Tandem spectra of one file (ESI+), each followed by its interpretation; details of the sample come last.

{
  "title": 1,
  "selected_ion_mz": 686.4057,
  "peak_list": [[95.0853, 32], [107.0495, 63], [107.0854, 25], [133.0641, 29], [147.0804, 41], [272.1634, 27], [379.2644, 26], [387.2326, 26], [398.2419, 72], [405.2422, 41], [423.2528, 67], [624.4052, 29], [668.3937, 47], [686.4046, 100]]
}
Small ions: 107.0854 C8H11+, 107.0495 C7H7O+, 95.0853 C7H11+. No confident formula. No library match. Retention time: 568 s.

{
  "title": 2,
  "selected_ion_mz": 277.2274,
  "peak_list": [[80.0498, 5, "C5H6N+"], [94.0652, 11, "C6H8N+"], [108.0804, 5, "C7H10N+"], [120.0805, 7, "C8H10N+"], [161.1084, 7], [162.1159, 8, "C10H14N2+•"], [192.1251, 10, "C11H16N2O+•"], [206.1897, 11, "C14H24N+ loss of C3H5NO"], [230.1901, 9, "C16H24N+ loss of CH5NO"], [247.2174, 4, "C16H27N2+ loss of CH2O"], [277.2274, 100, "precursor"]]
}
Ion formula probably C17H29N2O+. Retention time: 568 s.

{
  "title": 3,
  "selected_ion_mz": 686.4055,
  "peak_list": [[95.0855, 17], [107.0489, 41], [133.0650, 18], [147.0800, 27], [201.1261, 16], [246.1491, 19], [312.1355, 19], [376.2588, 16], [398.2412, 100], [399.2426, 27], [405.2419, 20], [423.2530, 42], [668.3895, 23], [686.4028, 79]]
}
Small ions: 147.0800 C10H11O+, 107.0489 C7H7O+, 95.0855 C7H11+. No confident formula. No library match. Retention time: 570 s.

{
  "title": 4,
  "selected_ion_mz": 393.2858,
  "peak_list": [[209.1282, 7, "C11H17N2O2+"], [218.1280, 3], [275.1738, 4], [292.2017, 13, "C16H26N3O2+"], [293.1871, 7], [302.1861, 18], [303.1898, 2], [376.2592, 100, "C21H34N3O3+ loss of NH3"], [377.2635, 21], [378.2655, 2]]
}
Tentatively CC(C)(C)C(=O)Nc1cc(NC(=O)C(C)(C)C)cc(NC(=O)C(C)(C)C)c1 (C21H33N3O3, [M+NH4]+). Likely class: Benzene and substituted derivatives. Retention time: 571 s.
Candidates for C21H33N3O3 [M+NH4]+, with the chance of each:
- 0.67 CC(C)(C)C(=O)Nc1cc(NC(=O)C(C)(C)C)cc(NC(=O)C(C)(C)C)c1
- 0.05 N-[3,5-bis(2-methylbutanoylamino)phenyl]-2-methylbutanamide, CCC(C)C(=O)Nc1cc(NC(=O)C(C)CC)cc(NC(=O)C(C)CC)c1
- 0.28 something else

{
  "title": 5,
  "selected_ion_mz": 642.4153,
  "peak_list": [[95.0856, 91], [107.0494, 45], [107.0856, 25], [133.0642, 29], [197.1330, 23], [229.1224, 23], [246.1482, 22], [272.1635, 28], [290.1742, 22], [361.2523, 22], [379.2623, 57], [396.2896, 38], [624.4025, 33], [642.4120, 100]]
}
Small ions: 133.0642 C9H9O+, 107.0856 C8H11+, 107.0494 C7H7O+, 95.0856 C7H11+. No confident formula. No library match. Retention time: 571 s.

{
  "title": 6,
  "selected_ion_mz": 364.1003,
  "peak_list": [[256.0752, 5, "C18H10NO+"], [270.0910, 5, "C19H12NO+ loss of C2H6O2S"], [281.0829, 33, "C20H11NO+•"], [282.0864, 9], [286.0682, 4, "C19H12NS+ loss of C2H6O3"], [303.0703, 5, "C19H13NOS+•"], [314.0633, 21, "C20H12NOS+ loss of CH6O2"], [315.0674, 10], [330.0581, 23, "C20H12NO2S+ loss of CH6O"], [331.0657, 32, "C20H13NO2S+•"], [332.0687, 5], [346.0892, 22, "C21H16NO2S+ loss of H2O"], [347.0952, 4], [364.0994, 100, "precursor"]]
}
Ion C21H18NO3S+, likely [M+H]+ of C21H17NO3S; structure open. Retention time: 574 s.

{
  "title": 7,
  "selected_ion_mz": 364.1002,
  "peak_list": [[256.0752, 7, "C18H10NO+"], [270.0921, 6, "C19H12NO+ loss of C2H6O2S"], [281.0838, 38, "C20H11NO+•"], [282.0876, 7], [286.0690, 5, "C19H12NS+ loss of C2H6O3"], [303.0713, 7, "C19H13NOS+•"], [314.0631, 22, "C20H12NOS+ loss of CH6O2"], [315.0692, 11], [330.0582, 23, "C20H12NO2S+ loss of CH6O"], [331.0652, 33, "C20H13NO2S+•"], [332.0688, 7], [346.0894, 23, "C21H16NO2S+ loss of H2O"], [347.0937, 5], [364.1000, 100, "precursor"]]
}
Ion C21H18NO3S+, likely [M+H]+ of C21H17NO3S; structure open. Retention time: 575 s.

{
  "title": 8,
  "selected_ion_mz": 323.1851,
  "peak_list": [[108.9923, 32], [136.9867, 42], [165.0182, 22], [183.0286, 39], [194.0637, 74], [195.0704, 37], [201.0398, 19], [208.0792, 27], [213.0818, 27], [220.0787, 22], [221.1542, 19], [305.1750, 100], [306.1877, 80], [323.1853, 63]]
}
Ion C18H27O5+, likely [M+H]+ of C18H26O5; structure open. Retention time: 576 s.

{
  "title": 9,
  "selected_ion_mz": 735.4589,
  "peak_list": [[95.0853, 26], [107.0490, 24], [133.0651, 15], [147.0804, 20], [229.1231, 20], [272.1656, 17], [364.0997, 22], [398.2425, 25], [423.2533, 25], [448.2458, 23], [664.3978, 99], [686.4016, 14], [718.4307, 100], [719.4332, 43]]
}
Small ions: 107.0490 C7H7O+, 95.0853 C7H11+. No confident formula. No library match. Retention time: 578 s.

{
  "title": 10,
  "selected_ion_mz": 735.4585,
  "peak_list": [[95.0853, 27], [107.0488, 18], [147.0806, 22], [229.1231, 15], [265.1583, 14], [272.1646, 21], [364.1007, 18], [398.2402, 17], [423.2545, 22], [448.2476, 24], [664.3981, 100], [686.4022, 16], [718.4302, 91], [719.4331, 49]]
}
Small ions: 107.0488 C7H7O+, 95.0853 C7H11+. No confident formula. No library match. Retention time: 579 s.

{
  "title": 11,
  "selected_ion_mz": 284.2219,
  "peak_list": [[79.0548, 6, "C6H7+"], [81.0698, 4, "C6H9+"], [97.0650, 26, "C6H9O+"], [113.0594, 18, "C6H9O2+"], [125.0596, 100, "C7H9O2+"], [126.0627, 9], [173.0838, 4], [184.0761, 6], [223.1689, 70, "C14H23O2+ loss of C2H7NO"], [224.1723, 13], [282.1855, 10]]
}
Ion formula probably C16H30NO3+. Retention time: 581 s.

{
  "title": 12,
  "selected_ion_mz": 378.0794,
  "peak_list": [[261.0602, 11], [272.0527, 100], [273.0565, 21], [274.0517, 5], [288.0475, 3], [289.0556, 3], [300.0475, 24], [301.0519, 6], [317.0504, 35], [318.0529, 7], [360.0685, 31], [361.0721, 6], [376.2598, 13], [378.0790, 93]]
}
Neutral losses: H2O to 360.0685. Tentative formulas, best first: C21H16NO4S+ (70% of fragment height). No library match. Retention time: 583 s.

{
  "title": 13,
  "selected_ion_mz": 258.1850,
  "peak_list": [[130.0655, 1], [144.0809, 3, "C10H10N+"], [145.0874, 1], [172.0759, 1], [173.0834, 32, "C11H11NO+•"], [174.0882, 4], [186.0910, 5, "C12H12NO+ (piece *CCc1[nH]c2ccccc2c(=O)c1C)"], [187.0983, 2], [200.1058, 1], [256.1694, 1], [258.1852, 100, "precursor"]]
}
Likely HMHQ, CCCCCCCc1[nH]c2ccccc2c(=O)c1C (C17H23NO, [M+H]+). Likely class: Quinolines and derivatives. Retention time: 585 s.
Candidates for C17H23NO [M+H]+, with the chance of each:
- 0.83 HMHQ, CCCCCCCc1[nH]c2ccccc2c(=O)c1C
- 0.17 something else

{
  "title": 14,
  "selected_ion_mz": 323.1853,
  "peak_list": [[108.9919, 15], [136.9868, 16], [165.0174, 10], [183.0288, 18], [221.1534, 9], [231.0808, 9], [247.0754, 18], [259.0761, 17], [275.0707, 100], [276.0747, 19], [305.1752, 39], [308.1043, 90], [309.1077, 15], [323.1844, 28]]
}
Ion formula probably C18H27O5+. Much of the strong signal is not assigned to this ion. Retention time: 585 s.

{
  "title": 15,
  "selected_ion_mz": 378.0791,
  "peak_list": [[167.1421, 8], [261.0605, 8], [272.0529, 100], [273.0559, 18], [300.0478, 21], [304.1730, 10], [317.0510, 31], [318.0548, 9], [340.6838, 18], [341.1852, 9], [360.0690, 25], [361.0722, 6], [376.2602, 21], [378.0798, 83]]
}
Neutral losses: H2O to 360.0690. No confident formula. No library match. Retention time: 586 s.

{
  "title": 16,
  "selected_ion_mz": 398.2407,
  "peak_list": [[125.0597, 6, "C7H9O2+"], [167.1430, 5, "C11H19O+"], [279.1972, 4, "C20H25N+•"], [356.0707, 6], [380.1886, 6], [398.2418, 100, "precursor"]]
}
Tentatively CC(C)(C)C(=O)Nc1cc(NC(=O)C(C)(C)C)cc(NC(=O)C(C)(C)C)c1 (C21H33N3O3, [M+Na]+). Likely class: Benzene and substituted derivatives. This ion alone may not settle the call. Retention time: 587 s.

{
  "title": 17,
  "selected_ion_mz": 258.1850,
  "peak_list": [[130.0647, 1], [144.0805, 4, "C10H10N+"], [145.0867, 1], [160.0752, 1], [172.0750, 1], [173.0833, 31, "C11H11NO+•"], [174.0872, 4], [186.0912, 6, "C12H12NO+ (piece *CCc1[nH]c2ccccc2c(=O)c1C)"], [187.0972, 2], [256.1687, 1], [258.1848, 100, "precursor"]]
}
Likely HMHQ, CCCCCCCc1[nH]c2ccccc2c(=O)c1C (C17H23NO, [M+H]+). Likely class: Quinolines and derivatives. Retention time: 587 s.
Candidates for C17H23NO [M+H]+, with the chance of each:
- 0.83 HMHQ, CCCCCCCc1[nH]c2ccccc2c(=O)c1C
- 0.17 something else

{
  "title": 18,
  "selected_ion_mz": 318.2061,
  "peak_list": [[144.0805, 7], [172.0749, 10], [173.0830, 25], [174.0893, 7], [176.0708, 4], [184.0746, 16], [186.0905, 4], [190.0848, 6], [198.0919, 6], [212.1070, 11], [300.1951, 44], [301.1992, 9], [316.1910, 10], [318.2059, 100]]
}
Neutral losses: H2O to 300.1951. Small ions: 144.0805 C10H10N+. No confident formula. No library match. Retention time: 588 s.

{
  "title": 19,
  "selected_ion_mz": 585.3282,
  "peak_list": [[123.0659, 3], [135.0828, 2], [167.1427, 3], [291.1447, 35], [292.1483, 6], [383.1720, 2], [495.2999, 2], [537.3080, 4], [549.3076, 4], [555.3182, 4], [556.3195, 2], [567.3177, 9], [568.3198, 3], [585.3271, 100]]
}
Neutral losses: H2O to 567.3177, CH2O to 555.3182, 2 H2O to 549.3076. Small ions: 167.1427 C11H19O+. No confident formula. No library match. Retention time: 593 s.

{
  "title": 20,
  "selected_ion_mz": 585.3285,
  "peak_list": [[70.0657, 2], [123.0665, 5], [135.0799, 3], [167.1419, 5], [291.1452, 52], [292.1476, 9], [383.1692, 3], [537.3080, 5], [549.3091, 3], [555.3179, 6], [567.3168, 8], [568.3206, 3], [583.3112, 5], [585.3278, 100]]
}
Neutral losses: CH2O to 555.3179. Small ions: 123.0665 C5H7N4+. Tentative formulas, best first: C32H49N4O2S2+ (83% of fragment height). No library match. Retention time: 594 s.

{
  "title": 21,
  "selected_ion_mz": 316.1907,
  "peak_list": [[173.0815, 13], [184.0762, 13, "C12H10NO+"], [188.0699, 7, "C11H10NO2+"], [189.0770, 12], [196.0763, 14], [200.0705, 7, "C12H10NO2+"], [210.0910, 9], [212.1071, 7, "C14H14NO+"], [214.0862, 17, "C13H12NO2+"], [228.1008, 6], [298.1805, 66, "C19H24NO2+ loss of H2O"], [299.1825, 16], [300.1949, 18], [316.1903, 100, "precursor"]]
}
Ion C19H26NO3+, likely [M+H]+ of C19H25NO3; structure open. Retention time: 595 s.

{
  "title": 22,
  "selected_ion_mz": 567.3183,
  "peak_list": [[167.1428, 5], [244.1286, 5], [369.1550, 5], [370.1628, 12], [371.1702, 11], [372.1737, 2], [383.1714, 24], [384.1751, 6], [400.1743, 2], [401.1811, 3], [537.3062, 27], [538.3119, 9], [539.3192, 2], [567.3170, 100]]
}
Small ions: 167.1428 C11H19O+. No confident formula. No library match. Retention time: 597 s.

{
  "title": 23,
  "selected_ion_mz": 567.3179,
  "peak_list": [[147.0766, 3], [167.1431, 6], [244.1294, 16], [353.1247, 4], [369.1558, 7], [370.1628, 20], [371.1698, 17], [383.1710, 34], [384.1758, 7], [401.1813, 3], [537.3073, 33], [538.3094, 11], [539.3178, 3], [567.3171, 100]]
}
Neutral losses: CH2O to 537.3073. Small ions: 167.1431 C11H19O+, 147.0766 C5H11N2O3+. No confident formula. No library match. Retention time: 600 s.

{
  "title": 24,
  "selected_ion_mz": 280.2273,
  "peak_list": [[99.0437, 5, "C5H7O2+"], [110.0602, 41, "C6H8NO+"], [111.0640, 5], [136.0758, 13, "C8H10NO+"], [150.0920, 6, "C9H12NO+"], [278.2130, 6], [280.2278, 100, "precursor"]]
}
The ion is C17H30NO2+. This scan alone may not settle the call. Retention time: 601 s.

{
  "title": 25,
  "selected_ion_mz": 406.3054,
  "peak_list": [[84.0806, 11, "C5H10N+"], [120.0807, 11, "C8H10N+"], [134.0598, 19, "C8H8NO+"], [148.0757, 53, "C9H10NO+"], [149.0768, 5], [162.0907, 5, "C10H12NO+"], [218.1900, 74, "C15H24N+"], [219.1942, 13], [220.2056, 8, "C15H26N+"], [232.2037, 7], [260.2003, 17, "C17H26NO+"], [406.3058, 100, "precursor"]]
}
Ion formula probably C23H40N3O3+. Retention time: 602 s.

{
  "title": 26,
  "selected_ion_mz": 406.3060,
  "peak_list": [[84.0806, 8, "C5H10N+"], [120.0814, 18, "C8H10N+"], [134.0591, 12, "C8H8NO+"], [148.0754, 53, "C9H10NO+"], [149.0796, 5], [162.0915, 7, "C10H12NO+"], [218.1904, 73, "C15H24N+"], [219.1919, 13], [220.2046, 11], [260.2002, 23, "C17H26NO+"], [406.3059, 100, "precursor"]]
}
Ion formula probably C23H40N3O3+. Retention time: 603 s.

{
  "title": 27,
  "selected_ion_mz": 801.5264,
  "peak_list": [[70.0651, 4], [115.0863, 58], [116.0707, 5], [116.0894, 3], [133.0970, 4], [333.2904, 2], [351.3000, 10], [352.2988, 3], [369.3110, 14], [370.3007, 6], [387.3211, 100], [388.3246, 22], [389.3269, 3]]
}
Small ions: 116.0707 C5H10NO2+, 115.0863 C5H11N2O+. No confident formula. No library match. Retention time: 611 s.

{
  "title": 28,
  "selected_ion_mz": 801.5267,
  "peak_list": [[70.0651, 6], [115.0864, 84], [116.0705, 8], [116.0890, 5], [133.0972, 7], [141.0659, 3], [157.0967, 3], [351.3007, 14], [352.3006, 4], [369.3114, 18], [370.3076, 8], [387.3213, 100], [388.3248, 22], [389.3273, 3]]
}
Small ions: 133.0972 C5H13N2O2+, 116.0705 C5H10NO2+, 115.0864 C5H11N2O+, 70.0651 C4H8N+. No confident formula. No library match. Retention time: 612 s.

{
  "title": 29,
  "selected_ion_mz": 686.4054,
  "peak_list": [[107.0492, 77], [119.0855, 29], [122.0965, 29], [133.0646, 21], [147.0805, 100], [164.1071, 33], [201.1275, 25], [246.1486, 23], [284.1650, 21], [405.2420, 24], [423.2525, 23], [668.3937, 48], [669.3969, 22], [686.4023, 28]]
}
Tentative formulas, best first: C42H56NO7+ (96% of fragment height). The first would be C42H55NO7 as [M+H]+. Assuming C42H56NO7+: peaks explained: 668.3937 C42H54NO6+, 423.2525 C27H35O4+, 405.2420 C27H33O3+, 284.1650 C18H22NO2+, 246.1486 C15H20NO2+, 201.1275 C14H17O+, 164.1071 C10H14NO+, 147.0805 C10H11O+, 133.0646 C9H9O+, 122.0965 C8H12N+, 119.0855 C9H11+, 107.0492 C7H7O+. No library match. Retention time: 615 s.

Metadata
Organism or sample type: Burkholderia
Instrument: impact
Preparation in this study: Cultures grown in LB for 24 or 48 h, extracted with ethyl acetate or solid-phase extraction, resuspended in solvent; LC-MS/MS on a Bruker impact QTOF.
This injection: extract: solid-phase extraction; strain: Burkholderia multivorans CF-1; medium: LB; time: 24 h
Title: Burkholderia trimethoprim LB
